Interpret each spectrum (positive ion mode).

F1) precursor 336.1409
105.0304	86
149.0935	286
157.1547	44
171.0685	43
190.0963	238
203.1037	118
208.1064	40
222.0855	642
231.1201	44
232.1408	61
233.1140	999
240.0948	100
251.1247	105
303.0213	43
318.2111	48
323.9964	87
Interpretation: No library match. Ranked ion formulas (unconfirmed): C15H23NNaO6+ 0.10. Retention time: 8.1 min.

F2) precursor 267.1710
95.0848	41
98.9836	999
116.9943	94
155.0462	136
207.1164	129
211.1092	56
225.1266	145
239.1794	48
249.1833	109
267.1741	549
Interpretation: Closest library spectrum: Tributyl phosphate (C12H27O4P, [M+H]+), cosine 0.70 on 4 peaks; too weak to name it. Ranked ion formulas (unconfirmed): C12H28O4P+ 0.79. The first would be C12H27O4P as [M+H]+. If C12H28O4P+: peaks explained: 211.1092 C8H20O4P+, 155.0462 C4H12O4P+, 98.9836 H4O4P+, 95.0848 C7H11+. Retention time: 9.3 min.

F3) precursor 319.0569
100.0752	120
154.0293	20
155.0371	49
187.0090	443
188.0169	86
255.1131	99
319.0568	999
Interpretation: C10H20N2NaO2S3+; most likely C10H20N2O2S3 as [M+Na]+. No structure assigned. Retention time: 8.2 min.
Possible structures for C10H20N2O2S3 [M+Na]+ (probability): CCN(CC)C(=O)SSSC(=O)N(CC)CC (in silico) (0.20); none of these (0.80)
Peak formulas, by exact mass: 319.0568: C10H20N2NaO2S3+ (precursor); 255.1131: C10H20N2NaO2S+ loss of S2; 188.0169: C5H11NNaOS2+; 154.0293: C5H9NNaOS+; 100.0752: C5H10NO+

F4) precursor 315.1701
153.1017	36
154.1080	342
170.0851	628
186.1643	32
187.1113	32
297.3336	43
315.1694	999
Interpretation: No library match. No formula scored well. Small ions: 154.1080 C6H12N5+, 153.1017 C8H13N2O+. Retention time: 9.3 min.

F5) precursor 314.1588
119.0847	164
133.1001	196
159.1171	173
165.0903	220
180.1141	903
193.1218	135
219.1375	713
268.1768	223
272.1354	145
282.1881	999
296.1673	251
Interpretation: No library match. No formula scored well. Small ions: 133.1001 C10H13+, 119.0847 C9H11+. Retention time: 8.1 min.

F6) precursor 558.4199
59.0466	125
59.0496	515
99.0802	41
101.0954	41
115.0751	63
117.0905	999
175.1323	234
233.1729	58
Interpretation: Tentatively PPG (9), CC(O)COC(C)COC(C)COC(C)COC(C)COC(C)COC(C)COC(C)COC(C)CO (C27H56O10, [M+NH4]+). Retention time: 7.8 min.
Possible structures for C27H56O10 [M+NH4]+ (probability): PPG (9), CC(O)COC(C)COC(C)COC(C)COC(C)COC(C)COC(C)COC(C)COC(C)CO (0.70); none of these (0.30)
Peak formulas, by exact mass: 233.1729: C12H25O4+; 175.1323: C9H19O3+; 117.0905: C6H13O2+; 115.0751: C6H11O2+; 101.0954: C6H13O+; 99.0802: C6H11O+; 59.0496: C3H7O+

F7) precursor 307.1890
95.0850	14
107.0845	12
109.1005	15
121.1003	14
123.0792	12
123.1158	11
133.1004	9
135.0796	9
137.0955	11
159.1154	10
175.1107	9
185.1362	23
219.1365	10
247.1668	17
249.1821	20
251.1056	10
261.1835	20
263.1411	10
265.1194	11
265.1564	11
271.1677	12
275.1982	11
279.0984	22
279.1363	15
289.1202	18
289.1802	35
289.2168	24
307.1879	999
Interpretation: Composition C18H27O4+; not identified further. Retention time: 8.4 min.

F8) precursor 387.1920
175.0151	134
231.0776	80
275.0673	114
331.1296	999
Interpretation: Ion formula probably C21H27N2O5+. This scan alone may not settle the call. Retention time: 8.5 min.

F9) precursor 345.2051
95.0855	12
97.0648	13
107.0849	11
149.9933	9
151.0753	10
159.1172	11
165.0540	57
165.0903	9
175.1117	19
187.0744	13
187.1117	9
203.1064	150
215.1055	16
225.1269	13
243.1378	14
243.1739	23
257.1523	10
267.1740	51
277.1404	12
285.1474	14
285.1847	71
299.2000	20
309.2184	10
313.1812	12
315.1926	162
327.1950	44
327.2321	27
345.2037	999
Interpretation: Composition C21H29O4+; not identified further. Retention time: 8.7 min.
Peak formulas, by exact mass: 345.2037: C21H29O4+ (precursor); 327.1950: C21H27O3+ loss of H2O; 299.2000: C20H27O2+ loss of CH2O2; 285.1847: C19H25O2+ loss of C2H4O2; 285.1474: C18H21O3+ loss of C3H8O; 267.1740: C19H23O+ loss of C2H6O3; 257.1523: C17H21O2+ loss of C4H8O2; 243.1739: C17H23O+; 243.1378: C16H19O2+; 225.1269: C16H17O+; 215.1055: C14H15O2+; 203.1064: C13H15O2+; 187.1117: C13H15O+; 187.0744: C12H11O2+; 175.1117: C12H15O+; 165.0903: C10H13O2+; 165.0540: C9H9O3+; 159.1172: C12H15+; 151.0753: C9H11O2+; 107.0849: C8H11+; 97.0648: C6H9O+; 95.0855: C7H11+

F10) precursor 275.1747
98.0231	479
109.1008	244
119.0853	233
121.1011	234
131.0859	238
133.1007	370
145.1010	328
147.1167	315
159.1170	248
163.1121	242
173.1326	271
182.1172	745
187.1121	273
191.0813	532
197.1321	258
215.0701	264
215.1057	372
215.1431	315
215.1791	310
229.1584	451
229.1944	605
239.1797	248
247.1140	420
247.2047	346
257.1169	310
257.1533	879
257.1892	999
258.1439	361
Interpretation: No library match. No formula scored well. Small ions: 147.1167 C11H15+, 145.1010 C11H13+, 133.1007 C10H13+, 121.1011 C9H13+, 119.0853 C9H11+, 109.1008 C8H13+, 98.0231 C4H4NO2+. Retention time: 8.6 min.

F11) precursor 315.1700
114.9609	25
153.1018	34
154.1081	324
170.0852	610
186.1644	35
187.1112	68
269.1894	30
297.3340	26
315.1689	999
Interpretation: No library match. No formula scored well. Small ions: 154.1081 C6H12N5+, 153.1018 C8H13N2O+. Retention time: 9.4 min.

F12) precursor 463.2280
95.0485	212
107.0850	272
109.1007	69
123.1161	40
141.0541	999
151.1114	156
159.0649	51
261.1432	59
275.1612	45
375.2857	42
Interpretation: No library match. No formula scored well. Small ions: 159.0649 C7H11O4+, 151.1114 C10H15O+, 141.0541 C7H9O3+, 109.1007 C8H13+, 107.0850 C8H11+, 95.0485 C6H7O+. Retention time: 9.0 min.

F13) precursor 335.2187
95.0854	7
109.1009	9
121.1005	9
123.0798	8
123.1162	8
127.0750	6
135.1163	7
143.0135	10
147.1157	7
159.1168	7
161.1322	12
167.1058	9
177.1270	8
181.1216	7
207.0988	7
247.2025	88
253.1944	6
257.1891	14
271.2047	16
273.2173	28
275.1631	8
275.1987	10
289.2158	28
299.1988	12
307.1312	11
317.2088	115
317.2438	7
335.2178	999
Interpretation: Ion formula probably C18H32NaO4+. This scan alone may not settle the call. Retention time: 8.6 min.

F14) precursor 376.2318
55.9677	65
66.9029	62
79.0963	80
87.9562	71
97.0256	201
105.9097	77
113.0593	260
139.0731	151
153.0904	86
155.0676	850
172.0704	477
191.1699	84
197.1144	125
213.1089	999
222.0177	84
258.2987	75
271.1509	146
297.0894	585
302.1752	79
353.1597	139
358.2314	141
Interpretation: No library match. No formula scored well. Small ions: 172.0704 C6H10N3O3+, 153.0904 C9H13O2+, 113.0593 C6H9O2+. Retention time: 7.6 min.

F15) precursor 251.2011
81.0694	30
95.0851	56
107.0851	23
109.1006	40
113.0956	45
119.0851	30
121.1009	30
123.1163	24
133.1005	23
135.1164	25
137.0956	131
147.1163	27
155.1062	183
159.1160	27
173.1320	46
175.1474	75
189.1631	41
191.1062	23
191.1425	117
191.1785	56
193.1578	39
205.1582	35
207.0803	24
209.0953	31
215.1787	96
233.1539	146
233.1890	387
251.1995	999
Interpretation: C16H27O2+; most likely C16H26O2 as [M+H]+. No structure assigned. Retention time: 7.8 min.
Peak formulas, by exact mass: 251.1995: C16H27O2+ (precursor); 233.1890: C16H25O+ loss of H2O; 215.1787: C16H23+ loss of 2 H2O; 205.1582: C14H21O+ loss of C2H6O; 193.1578: C13H21O+ loss of C3H6O; 191.1785: C14H23+ loss of C2H4O2; 191.1425: C13H19O+ loss of C3H8O; 189.1631: C14H21+ loss of C2H6O2; 175.1474: C13H19+ loss of C3H8O2; 173.1320: C13H17+ loss of C3H10O2; 155.1062: C9H15O2+ loss of C7H12; 147.1163: C11H15+; 137.0956: C9H13O+; 135.1164: C10H15+; 133.1005: C10H13+; 123.1163: C9H15+; 121.1009: C9H13+; 119.0851: C9H11+; 113.0956: C7H13O+; 109.1006: C8H13+; 107.0851: C8H11+; 95.0851: C7H11+; 81.0694: C6H9+

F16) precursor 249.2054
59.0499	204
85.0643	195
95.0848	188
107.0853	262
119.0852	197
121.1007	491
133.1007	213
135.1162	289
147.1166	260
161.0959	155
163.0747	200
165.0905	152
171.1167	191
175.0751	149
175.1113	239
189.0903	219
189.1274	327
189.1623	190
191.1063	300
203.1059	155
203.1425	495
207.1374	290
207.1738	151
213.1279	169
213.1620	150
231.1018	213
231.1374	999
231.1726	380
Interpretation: Ion formula probably C13H29O4+. This spectrum alone may not be enough to confirm it. Retention time: 7.3 min.

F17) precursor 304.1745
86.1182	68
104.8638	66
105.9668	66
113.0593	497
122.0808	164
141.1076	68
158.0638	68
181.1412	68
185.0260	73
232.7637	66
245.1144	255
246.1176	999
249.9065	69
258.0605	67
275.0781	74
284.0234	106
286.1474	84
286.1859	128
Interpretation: Ion formula probably C14H26NO6+. This scan alone may not settle the call. Retention time: 7.6 min.

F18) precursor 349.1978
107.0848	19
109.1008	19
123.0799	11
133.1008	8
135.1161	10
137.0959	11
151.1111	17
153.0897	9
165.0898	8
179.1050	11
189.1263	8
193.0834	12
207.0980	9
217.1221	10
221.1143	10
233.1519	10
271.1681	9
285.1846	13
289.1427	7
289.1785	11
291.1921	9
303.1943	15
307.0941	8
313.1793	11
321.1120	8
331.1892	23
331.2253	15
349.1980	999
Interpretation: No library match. No formula scored well. Small ions: 151.1111 C10H15O+, 137.0959 C9H13O+, 135.1161 C10H15+, 133.1008 C10H13+, 123.0799 C8H11O+, 109.1008 C8H13+, 107.0848 C8H11+. Retention time: 8.1 min.

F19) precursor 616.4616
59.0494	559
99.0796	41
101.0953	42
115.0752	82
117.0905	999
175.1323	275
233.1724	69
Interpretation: Likely PPG (10), CC(O)COC(C)COC(C)COC(C)COC(C)COC(C)COC(C)COC(C)COC(C)COC(C)CO (C30H62O11, [M+NH4]+). Retention time: 8.3 min.
Possible structures for C30H62O11 [M+NH4]+ (probability): PPG (10), CC(O)COC(C)COC(C)COC(C)COC(C)COC(C)COC(C)COC(C)COC(C)COC(C)CO (0.80); CC(O)COC(C)COC(C)COC(C)COC(C)COCC(C)OCC(C)OCC(C)OCC(C)OCC(C)O (0.06); none of these (0.14)
Peak formulas, by exact mass: 175.1323: C9H19O3+; 117.0905: C6H13O2+; 115.0752: C6H11O2+; 101.0953: C6H13O+; 99.0796: C6H11O+; 59.0494: C3H7O+

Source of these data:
Source given for the study: environmental samples
Acquired on: LTQ Orbitrap Elite
Material: sea spray aerosol on filter
Data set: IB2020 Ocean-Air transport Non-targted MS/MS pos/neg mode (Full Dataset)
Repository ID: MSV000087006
